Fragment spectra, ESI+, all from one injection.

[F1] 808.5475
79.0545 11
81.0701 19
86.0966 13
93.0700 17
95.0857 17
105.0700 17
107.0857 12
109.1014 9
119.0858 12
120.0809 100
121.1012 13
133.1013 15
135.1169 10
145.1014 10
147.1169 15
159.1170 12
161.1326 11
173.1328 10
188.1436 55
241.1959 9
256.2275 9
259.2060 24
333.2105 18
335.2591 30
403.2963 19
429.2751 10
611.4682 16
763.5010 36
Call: By mass alone: 173.1328 C13H17+, 161.1326 C12H17+, 159.1170 C12H15+, 147.1169 C11H15+, 145.1014 C11H13+, 135.1169 C10H15+, 133.1013 C10H13+, 121.1012 C9H13+, 120.0809 C8H10N+, 119.0858 C9H11+, 109.1014 C8H13+, 107.0857 C8H11+, 105.0700 C8H9+, 95.0857 C7H11+, 93.0700 C7H9+, 86.0966 C5H12N+, 81.0701 C6H9+, 79.0545 C6H7+. It comes off at 629 s.

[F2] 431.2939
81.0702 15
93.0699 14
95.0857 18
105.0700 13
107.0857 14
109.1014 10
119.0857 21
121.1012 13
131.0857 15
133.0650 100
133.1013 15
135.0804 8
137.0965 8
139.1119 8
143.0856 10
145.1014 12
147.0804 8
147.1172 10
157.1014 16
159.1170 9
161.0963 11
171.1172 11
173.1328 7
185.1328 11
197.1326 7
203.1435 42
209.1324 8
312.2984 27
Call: C30H39O2+; most likely C30H38O2 as [M+H]+. No structure assigned. It comes off at 630 s.
Peaks: 81.0702 C6H9+; 93.0699 C7H9+; 95.0857 C7H11+; 105.0700 C8H9+; 107.0857 C8H11+; 109.1014 C8H13+; 119.0857 C9H11+; 121.1012 C9H13+; 131.0857 C10H11+; 133.0650 C9H9O+; 133.1013 C10H13+; 135.0804 C9H11O+; 137.0965 C9H13O+; 139.1119 C9H15O+; 143.0856 C11H11+; 145.1014 C11H13+; 147.0804 C10H11O+; 147.1172 C11H15+; 157.1014 C12H13+; 159.1170 C12H15+; 161.0963 C11H13O+; 171.1172 C13H15+; 173.1328 C13H17+; 185.1328 C14H17+; 197.1326 C15H17+; 203.1435 C14H19O+; 209.1324 C16H17+
Possible structures for C30H38O2 [M+H]+ (probability): CC(C=O)=CC=CC(C)=CC=CC=C(C)C=CC=C(C)C=CC1=C(C)C(=O)CCC1(C)C (in silico): 14%; none of these: 86%

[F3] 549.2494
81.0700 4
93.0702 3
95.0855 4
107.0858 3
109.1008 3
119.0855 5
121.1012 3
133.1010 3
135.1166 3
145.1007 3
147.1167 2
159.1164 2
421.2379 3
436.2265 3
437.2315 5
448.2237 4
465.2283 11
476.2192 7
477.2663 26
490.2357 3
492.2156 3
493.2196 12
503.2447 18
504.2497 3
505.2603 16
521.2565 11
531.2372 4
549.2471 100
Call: C33H33N4O4+; most likely C33H32N4O4 as [M+H]+. No structure assigned. It comes off at 631 s.
Peaks: 81.0700 C6H9+; 93.0702 C7H9+; 95.0855 C7H11+; 107.0858 C8H11+; 109.1008 C8H13+; 119.0855 C9H11+; 121.1012 C9H13+; 133.1010 C10H13+; 135.1166 C10H15+; 145.1007 C11H13+; 147.1167 C11H15+; 159.1164 C12H15+; 436.2265 C30H30NO2+; 465.2283 C29H29N4O2+ (C4H4O2 lost); 476.2192 C30H28N4O2+•; 477.2663 C31H33N4O+ (C2O3 lost); 503.2447 C32H31N4O2+ (CH2O2 lost); 505.2603 C32H33N4O2+ (CO2 lost); 521.2565 C32H33N4O3+ (CO lost); 531.2372 C33H31N4O3+ (H2O lost); 549.2471 precursor
Possible structures for C33H32N4O4 [M+H]+ (probability): C=Cc1c(C)c2cc3nc4c5c6nc(cc7[nH]c(cc1[nH]2)c(C)c7CC)C(C)=C6C(=O)OC5(O)C(=O)CCC4C3C: 21%; C=Cc1c(C)c2cc3nc(c4c5[nH]c(cc6nc(cc1[nH]2)C(C)=C6CC)c(C)c5C(=O)OC4=O)C(CCC=O)C3C (in silico): 8%; C=Cc1c(C)c2cc3[nH]c(cc4nc(cc5nc(cc1[nH]2)C(C)=C5CC(=O)O)C(CCC(=O)O)=C4C)c(C)c3C=C: 3%; none of these: 68%

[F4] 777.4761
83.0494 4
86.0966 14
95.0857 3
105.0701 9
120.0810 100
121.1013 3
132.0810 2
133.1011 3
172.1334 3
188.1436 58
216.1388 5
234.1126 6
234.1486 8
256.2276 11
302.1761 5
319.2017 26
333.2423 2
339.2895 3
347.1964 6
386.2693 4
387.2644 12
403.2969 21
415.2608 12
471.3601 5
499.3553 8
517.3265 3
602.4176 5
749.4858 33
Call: C44H65N4O8+; most likely C44H64N4O8 as [M+H]+. No structure assigned. It comes off at 632 s.
Peaks: 86.0966 C5H12N+; 105.0701 C8H9+; 120.0810 C8H10N+; 188.1436 C13H18N+; 216.1388 C14H18NO+; 234.1126 C13H16NO3+; 234.1486 C14H20NO2+; 256.2276 C15H30NO2+; 302.1761 C18H24NO3+; 319.2017 C18H27N2O3+; 347.1964 C19H27N2O4+; 386.2693 C24H36NO3+; 387.2644 C23H35N2O3+; 403.2969 C24H39N2O3+; 415.2608 C24H35N2O4+; 471.3601 C29H47N2O3+; 602.4176 C34H56N3O6+; 749.4858 C43H65N4O7+ (CO lost)

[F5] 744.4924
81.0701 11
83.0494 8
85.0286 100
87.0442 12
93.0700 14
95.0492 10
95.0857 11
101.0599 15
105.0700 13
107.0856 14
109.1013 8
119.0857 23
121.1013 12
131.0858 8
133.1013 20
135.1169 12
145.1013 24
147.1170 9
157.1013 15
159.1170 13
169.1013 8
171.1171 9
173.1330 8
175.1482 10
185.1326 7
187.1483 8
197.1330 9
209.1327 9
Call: Formula candidates: C39H70NO12+ (100% of fragment height). By mass alone: 173.1330 C13H17+, 171.1171 C13H15+, 169.1013 C13H13+, 159.1170 C12H15+, 157.1013 C12H13+, 147.1170 C11H15+, 145.1013 C11H13+, 135.1169 C10H15+, 133.1013 C10H13+, 131.0858 C10H11+, 121.1013 C9H13+, 119.0857 C9H11+, 109.1013 C8H13+, 107.0856 C8H11+, 105.0700 C8H9+, 101.0599 C5H9O2+, 95.0857 C7H11+, 95.0492 C6H7O+, 93.0700 C7H9+, 87.0442 C4H7O2+, 85.0286 C4H5O2+, 83.0494 C5H7O+, 81.0701 C6H9+. It comes off at 633 s.

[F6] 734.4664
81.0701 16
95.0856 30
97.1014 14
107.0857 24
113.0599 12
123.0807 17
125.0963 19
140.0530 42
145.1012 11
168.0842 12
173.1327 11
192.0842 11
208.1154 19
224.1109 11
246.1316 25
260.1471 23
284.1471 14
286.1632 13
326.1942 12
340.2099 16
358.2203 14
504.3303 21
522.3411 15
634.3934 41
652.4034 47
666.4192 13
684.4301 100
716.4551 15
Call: Formula candidates: C41H68NO8S+ (100% of fragment height). Mass differences fit H2O to 716.4551. By mass alone: 173.1327 C13H17+, 145.1012 C11H13+, 125.0963 C8H13O+, 123.0807 C8H11O+, 113.0599 C6H9O2+, 107.0857 C8H11+, 97.1014 C7H13+, 95.0856 C7H11+, 81.0701 C6H9+. It comes off at 634 s.

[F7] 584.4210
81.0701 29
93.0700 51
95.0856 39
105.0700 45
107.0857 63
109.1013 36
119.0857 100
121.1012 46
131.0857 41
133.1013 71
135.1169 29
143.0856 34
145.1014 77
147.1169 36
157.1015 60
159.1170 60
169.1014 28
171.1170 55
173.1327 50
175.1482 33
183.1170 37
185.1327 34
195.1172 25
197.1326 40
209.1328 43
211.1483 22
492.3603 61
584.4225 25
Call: Formula candidates: C38H54N3O2+ (100% of fragment height). By mass alone: 173.1327 C13H17+, 171.1170 C13H15+, 169.1014 C13H13+, 159.1170 C12H15+, 157.1015 C12H13+, 147.1169 C11H15+, 145.1014 C11H13+, 143.0856 C11H11+, 135.1169 C10H15+, 133.1013 C10H13+, 131.0857 C10H11+, 121.1012 C9H13+, 119.0857 C9H11+, 109.1013 C8H13+, 107.0857 C8H11+, 105.0700 C8H9+, 95.0856 C7H11+, 93.0700 C7H9+, 81.0701 C6H9+. It comes off at 635 s.

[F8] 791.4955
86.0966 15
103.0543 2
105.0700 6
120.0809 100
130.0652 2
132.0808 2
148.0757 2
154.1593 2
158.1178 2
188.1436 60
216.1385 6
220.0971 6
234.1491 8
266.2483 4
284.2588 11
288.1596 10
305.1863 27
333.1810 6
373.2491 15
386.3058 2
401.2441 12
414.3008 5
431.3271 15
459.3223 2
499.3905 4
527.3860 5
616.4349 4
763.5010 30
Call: Tentative composition C45H67N4O8+. It comes off at 635 s.
Peaks: 86.0966 C5H12N+; 105.0700 C8H9+; 120.0809 C8H10N+; 188.1436 C13H18N+; 216.1385 C14H18NO+; 220.0971 C12H14NO3+; 234.1491 C14H20NO2+; 284.2588 C17H34NO2+; 288.1596 C17H22NO3+; 305.1863 C17H25N2O3+; 333.1810 C18H25N2O4+; 373.2491 C22H33N2O3+; 401.2441 C23H33N2O4+; 414.3008 C26H40NO3+; 431.3271 C26H43N2O3+; 499.3905 C31H51N2O3+; 527.3860 C32H51N2O4+; 763.5010 C44H67N4O7+ (CO lost)

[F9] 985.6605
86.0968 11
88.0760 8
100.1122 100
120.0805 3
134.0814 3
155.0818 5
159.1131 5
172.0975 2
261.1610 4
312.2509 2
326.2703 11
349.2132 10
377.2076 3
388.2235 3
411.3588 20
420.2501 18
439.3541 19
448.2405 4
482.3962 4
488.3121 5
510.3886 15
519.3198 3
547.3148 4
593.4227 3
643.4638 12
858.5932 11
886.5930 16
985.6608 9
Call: [M+H]+ of C53H88N6O11; a weak lead is CCCCCCCCCCC1OC(=O)C(CC(C)C)N(C)C(=O)C(C(C)C)NC(=O)C(Cc2ccccc2)NC(=O)C(C(C)CC)OC(=O)C(C(C)OC)NC(=O)C(C)NC(=O)C(CC(C)C)NC1=O or something close to it. It comes off at 635 s.
Peaks: 86.0968 C5H12N+; 88.0760 C4H10NO+; 100.1122 C6H14N+; 155.0818 C7H11N2O2+; 159.1131 C7H15N2O2+; 326.2703 C19H36NO3+; 411.3588 C24H47N2O3+; 420.2501 C22H34N3O5+; 488.3121 C27H42N3O5+; 643.4638 C33H63N4O8+; 858.5932 C47H80N5O9+; 886.5930 C48H80N5O10+ (C5H9NO lost); 985.6608 precursor

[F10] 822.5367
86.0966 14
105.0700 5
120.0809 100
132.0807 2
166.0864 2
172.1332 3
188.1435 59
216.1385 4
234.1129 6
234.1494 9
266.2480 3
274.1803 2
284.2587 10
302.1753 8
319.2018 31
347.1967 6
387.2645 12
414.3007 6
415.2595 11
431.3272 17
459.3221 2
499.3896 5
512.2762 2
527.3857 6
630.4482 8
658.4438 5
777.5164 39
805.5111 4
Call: Mass differences fit CH3NO to 777.5164. By mass alone: 120.0809 C8H10N+, 105.0700 C8H9+, 86.0966 C5H12N+. It comes off at 637 s.

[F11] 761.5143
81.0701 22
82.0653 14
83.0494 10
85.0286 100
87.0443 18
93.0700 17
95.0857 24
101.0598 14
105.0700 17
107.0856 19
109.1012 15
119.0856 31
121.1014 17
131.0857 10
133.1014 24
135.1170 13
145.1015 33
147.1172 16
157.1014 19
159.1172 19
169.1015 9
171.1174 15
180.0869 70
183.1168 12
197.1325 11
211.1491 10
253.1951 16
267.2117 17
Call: By mass alone: 171.1174 C13H15+, 169.1015 C13H13+, 159.1172 C12H15+, 157.1014 C12H13+, 147.1172 C11H15+, 145.1015 C11H13+, 135.1170 C10H15+, 133.1014 C10H13+, 131.0857 C10H11+, 121.1014 C9H13+, 119.0856 C9H11+, 109.1012 C8H13+, 107.0856 C8H11+, 105.0700 C8H9+, 101.0598 C5H9O2+, 95.0857 C7H11+, 93.0700 C7H9+, 87.0443 C4H7O2+, 85.0286 C4H5O2+, 83.0494 C5H7O+, 82.0653 C5H8N+, 81.0701 C6H9+. It comes off at 637 s.

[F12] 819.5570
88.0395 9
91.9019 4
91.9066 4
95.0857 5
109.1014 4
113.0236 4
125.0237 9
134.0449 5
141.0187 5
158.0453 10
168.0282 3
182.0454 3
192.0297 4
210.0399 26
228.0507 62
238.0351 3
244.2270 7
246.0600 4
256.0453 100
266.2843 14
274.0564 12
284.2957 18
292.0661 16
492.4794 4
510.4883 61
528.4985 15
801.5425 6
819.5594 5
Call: By mass alone: 125.0237 C6H5O3+, 95.0857 C7H11+, 88.0395 C3H6NO2+. It comes off at 638 s.

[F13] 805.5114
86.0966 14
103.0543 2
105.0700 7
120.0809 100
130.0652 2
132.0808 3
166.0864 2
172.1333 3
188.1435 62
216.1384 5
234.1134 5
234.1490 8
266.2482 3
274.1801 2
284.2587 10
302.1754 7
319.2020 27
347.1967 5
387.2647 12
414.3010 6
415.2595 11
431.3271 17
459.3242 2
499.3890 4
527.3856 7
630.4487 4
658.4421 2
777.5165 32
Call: Tentative composition C46H69N4O8+. It comes off at 638 s.
Peaks: 86.0966 C5H12N+; 105.0700 C8H9+; 120.0809 C8H10N+; 188.1435 C13H18N+; 216.1384 C14H18NO+; 234.1134 C13H16NO3+; 234.1490 C14H20NO2+; 284.2587 C17H34NO2+; 302.1754 C18H24NO3+; 319.2020 C18H27N2O3+; 347.1967 C19H27N2O4+; 387.2647 C23H35N2O3+; 414.3010 C26H40NO3+; 415.2595 C24H35N2O4+; 431.3271 C26H43N2O3+; 499.3890 C31H51N2O3+; 527.3856 C32H51N2O4+; 630.4487 C36H60N3O6+; 777.5165 C45H69N4O7+ (CO lost)

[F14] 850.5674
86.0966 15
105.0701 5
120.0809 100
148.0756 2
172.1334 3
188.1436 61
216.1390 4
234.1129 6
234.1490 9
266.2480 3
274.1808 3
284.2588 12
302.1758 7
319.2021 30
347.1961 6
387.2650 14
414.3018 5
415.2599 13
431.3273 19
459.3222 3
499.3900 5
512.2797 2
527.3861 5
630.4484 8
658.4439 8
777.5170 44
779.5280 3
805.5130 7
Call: By mass alone: 120.0809 C8H10N+, 105.0701 C8H9+, 86.0966 C5H12N+. It comes off at 638 s.

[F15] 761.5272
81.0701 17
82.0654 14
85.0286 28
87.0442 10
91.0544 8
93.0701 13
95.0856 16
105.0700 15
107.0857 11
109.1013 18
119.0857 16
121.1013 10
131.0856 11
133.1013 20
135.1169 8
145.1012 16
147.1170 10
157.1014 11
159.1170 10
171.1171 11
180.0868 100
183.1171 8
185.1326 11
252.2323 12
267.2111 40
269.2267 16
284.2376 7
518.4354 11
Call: By mass alone: 171.1171 C13H15+, 159.1170 C12H15+, 157.1014 C12H13+, 147.1170 C11H15+, 145.1012 C11H13+, 135.1169 C10H15+, 133.1013 C10H13+, 131.0856 C10H11+, 121.1013 C9H13+, 119.0857 C9H11+, 109.1013 C8H13+, 107.0857 C8H11+, 105.0700 C8H9+, 95.0856 C7H11+, 93.0701 C7H9+, 91.0544 C7H7+, 87.0442 C4H7O2+, 85.0286 C4H5O2+, 82.0654 C5H8N+, 81.0701 C6H9+. It comes off at 639 s.

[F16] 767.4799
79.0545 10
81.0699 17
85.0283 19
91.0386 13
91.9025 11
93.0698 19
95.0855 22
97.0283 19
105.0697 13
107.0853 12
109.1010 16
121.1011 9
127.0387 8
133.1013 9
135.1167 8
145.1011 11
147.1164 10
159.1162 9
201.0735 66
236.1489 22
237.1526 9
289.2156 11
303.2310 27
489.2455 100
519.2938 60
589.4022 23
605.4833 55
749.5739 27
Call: By mass alone: 147.1164 C11H15+, 145.1011 C11H13+, 135.1167 C10H15+, 133.1013 C10H13+, 121.1011 C9H13+, 109.1010 C8H13+, 107.0853 C8H11+, 105.0697 C8H9+, 97.0283 C5H5O2+, 95.0855 C7H11+, 93.0698 C7H9+, 91.0386 C3H7O3+, 85.0283 C4H5O2+, 81.0699 C6H9+, 79.0545 C6H7+. It comes off at 641 s.

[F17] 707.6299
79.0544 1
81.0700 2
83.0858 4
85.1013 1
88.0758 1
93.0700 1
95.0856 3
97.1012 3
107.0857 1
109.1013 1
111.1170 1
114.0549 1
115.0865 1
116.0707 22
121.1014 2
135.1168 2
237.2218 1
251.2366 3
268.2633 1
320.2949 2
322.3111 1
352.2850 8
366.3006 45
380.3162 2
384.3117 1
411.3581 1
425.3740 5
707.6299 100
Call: Formula candidates: C43H83N2O5+ (100% of fragment height). Under C43H83N2O5+: fragment formulas: 425.3740 C25H49N2O3+, 366.3006 C22H40NO3+, 352.2850 C21H38NO3+, 320.2949 C21H38NO+, 251.2366 C17H31O+, 135.1168 C10H15+, 121.1014 C9H13+, 116.0707 C5H10NO2+, 97.1012 C7H13+, 95.0856 C7H11+, 83.0858 C6H11+, 81.0700 C6H9+. It comes off at 641 s.

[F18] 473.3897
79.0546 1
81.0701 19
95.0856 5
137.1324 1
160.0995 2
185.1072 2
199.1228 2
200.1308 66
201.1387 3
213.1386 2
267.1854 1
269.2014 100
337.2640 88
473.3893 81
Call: Formula candidates: C33H49N2+ (100% of fragment height). Under C33H49N2+: peaks explained: 337.2640 C23H33N2+, 269.2014 C18H25N2+, 95.0856 C7H11+, 81.0701 C6H9+. It comes off at 644 s.

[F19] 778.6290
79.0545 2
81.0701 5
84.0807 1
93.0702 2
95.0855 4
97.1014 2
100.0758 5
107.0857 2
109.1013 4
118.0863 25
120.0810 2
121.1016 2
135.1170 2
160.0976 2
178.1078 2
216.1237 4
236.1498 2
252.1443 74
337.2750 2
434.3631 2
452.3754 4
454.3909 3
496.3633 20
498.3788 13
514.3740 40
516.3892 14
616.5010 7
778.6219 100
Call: By mass alone: 118.0863 C5H12NO2+, 109.1013 C8H13+, 100.0758 C5H10NO+, 95.0855 C7H11+, 81.0701 C6H9+. It comes off at 644 s.

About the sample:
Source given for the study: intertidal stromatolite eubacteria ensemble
Mass spectrometer: Q Exactive
Study design: Stromatolite samples from an intertidal pool were profiled by LC-MS/MS for natural products. Four subsamples (flags) were extracted, and one bulk extract was separated into C18 flash chromatography fractions.
Preparation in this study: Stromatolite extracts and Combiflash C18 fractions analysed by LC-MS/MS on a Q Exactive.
Flag: 7
Setting: intertidal pool
Material: stromatolite
Data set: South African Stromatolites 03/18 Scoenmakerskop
